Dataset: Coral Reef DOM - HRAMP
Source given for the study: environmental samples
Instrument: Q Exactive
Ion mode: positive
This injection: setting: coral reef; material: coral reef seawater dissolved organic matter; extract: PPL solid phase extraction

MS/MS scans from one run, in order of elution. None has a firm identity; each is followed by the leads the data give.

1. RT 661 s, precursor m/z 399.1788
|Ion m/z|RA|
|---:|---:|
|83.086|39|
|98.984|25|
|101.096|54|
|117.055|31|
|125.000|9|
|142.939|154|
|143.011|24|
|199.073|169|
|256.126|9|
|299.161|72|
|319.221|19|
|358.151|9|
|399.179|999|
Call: By mass alone: 117.055 C5H9O3+, 101.096 C6H13O+, 83.086 C6H11+. No confident formula. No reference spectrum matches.

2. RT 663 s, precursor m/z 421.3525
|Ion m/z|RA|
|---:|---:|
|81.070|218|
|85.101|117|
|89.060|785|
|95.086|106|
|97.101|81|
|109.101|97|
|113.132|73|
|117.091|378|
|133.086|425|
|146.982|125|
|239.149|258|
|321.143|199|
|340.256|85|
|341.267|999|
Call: By mass alone: 133.086 C6H13O3+, 117.091 C6H13O2+, 113.132 C8H17+, 109.101 C8H13+, 97.101 C7H13+, 95.086 C7H11+, 89.060 C4H9O2+, 85.101 C6H13+, 81.070 C6H9+. Often a marker: 133.086 (polyethylene glycol unit), 89.060 (polyethylene glycol unit); isomers are possible. No confident formula. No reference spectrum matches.

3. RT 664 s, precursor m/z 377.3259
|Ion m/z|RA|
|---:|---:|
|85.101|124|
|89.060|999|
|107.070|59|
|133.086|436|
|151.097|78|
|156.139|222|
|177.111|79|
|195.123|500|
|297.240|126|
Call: By mass alone: 156.139 C9H18NO+, 151.097 C6H15O4+, 133.086 C6H13O3+, 107.070 C4H11O3+, 89.060 C4H9O2+, 85.101 C6H13+. Often a marker: 133.086 (polyethylene glycol unit), 89.060 (polyethylene glycol unit); isomers are possible. No confident formula. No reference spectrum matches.
